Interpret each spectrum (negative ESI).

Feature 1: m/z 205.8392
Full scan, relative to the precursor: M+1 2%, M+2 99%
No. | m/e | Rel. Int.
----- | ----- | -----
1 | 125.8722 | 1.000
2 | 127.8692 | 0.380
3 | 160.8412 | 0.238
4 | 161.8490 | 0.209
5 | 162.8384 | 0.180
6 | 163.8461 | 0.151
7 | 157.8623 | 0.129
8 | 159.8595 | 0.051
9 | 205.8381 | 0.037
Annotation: Likely inorganic or metal-containing ion. Estimated probability 0.80. RT = 3.9 min Energy setting: 40.

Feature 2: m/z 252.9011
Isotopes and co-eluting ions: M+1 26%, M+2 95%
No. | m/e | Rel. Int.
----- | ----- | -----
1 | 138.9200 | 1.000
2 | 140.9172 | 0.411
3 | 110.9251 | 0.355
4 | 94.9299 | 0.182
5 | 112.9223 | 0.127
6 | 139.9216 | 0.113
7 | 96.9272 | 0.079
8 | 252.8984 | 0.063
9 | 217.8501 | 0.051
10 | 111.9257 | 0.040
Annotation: Likely inorganic or metal-containing ion. Estimated probability 0.80. RT = 3.9 min Energy setting: 40.

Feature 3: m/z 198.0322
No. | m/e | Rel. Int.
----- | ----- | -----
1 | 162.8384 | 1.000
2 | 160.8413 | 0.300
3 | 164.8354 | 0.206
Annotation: Likely inorganic or metal-containing ion. Estimated probability 0.80. The spectrum may be mixed. RT = 3.9 min Energy setting: 40.

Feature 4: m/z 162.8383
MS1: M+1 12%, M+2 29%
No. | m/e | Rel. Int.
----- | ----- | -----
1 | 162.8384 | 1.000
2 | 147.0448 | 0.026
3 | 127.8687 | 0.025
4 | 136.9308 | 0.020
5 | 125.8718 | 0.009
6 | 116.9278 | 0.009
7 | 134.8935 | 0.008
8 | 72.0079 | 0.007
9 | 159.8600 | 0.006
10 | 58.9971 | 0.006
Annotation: Likely inorganic or metal-containing ion. Estimated probability 0.80. RT = 3.9 min Energy setting: 40.

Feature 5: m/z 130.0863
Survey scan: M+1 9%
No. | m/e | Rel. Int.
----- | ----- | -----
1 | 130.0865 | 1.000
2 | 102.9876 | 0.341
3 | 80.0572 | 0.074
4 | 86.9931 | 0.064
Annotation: Ion formula probably C6H12NO2-. RT = 3.9 min Energy setting: 40.

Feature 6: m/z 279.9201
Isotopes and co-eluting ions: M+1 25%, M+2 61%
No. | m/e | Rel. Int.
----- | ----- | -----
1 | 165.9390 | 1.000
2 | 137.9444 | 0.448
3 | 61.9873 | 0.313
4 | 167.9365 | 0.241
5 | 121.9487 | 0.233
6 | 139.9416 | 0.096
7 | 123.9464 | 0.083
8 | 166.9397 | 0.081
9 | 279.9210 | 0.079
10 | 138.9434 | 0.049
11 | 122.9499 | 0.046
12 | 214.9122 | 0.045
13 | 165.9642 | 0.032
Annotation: Likely inorganic or metal-containing ion. Estimated probability 0.80. RT = 3.9 min Energy setting: 40.

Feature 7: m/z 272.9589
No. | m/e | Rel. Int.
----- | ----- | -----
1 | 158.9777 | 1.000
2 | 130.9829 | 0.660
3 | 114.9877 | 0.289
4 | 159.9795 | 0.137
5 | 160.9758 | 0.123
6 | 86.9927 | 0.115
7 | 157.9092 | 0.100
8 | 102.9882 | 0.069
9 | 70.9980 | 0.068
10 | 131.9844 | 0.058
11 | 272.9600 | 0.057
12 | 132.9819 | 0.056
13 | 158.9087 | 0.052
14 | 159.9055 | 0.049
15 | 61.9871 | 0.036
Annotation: Likely inorganic or metal-containing ion. Estimated probability 0.80. The spectrum may be mixed. RT = 3.9 min Energy setting: 40.

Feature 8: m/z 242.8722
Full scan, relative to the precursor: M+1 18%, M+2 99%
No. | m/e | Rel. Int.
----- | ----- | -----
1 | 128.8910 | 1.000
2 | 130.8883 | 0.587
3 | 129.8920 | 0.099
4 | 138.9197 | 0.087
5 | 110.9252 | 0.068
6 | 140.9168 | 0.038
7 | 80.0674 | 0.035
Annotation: Likely inorganic or metal-containing ion. Estimated probability 0.80. RT = 3.9 min Energy setting: 40.

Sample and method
Species: Homo sapiens
MS platform: Thermo Orbitrap Exploris 120
This injection: method: negative ion mode, C18; material: whole blood; chromatography: Reversed phase; ACQUITY UPLC BEH C18 (100 x 2.1mm,1.7um)
Data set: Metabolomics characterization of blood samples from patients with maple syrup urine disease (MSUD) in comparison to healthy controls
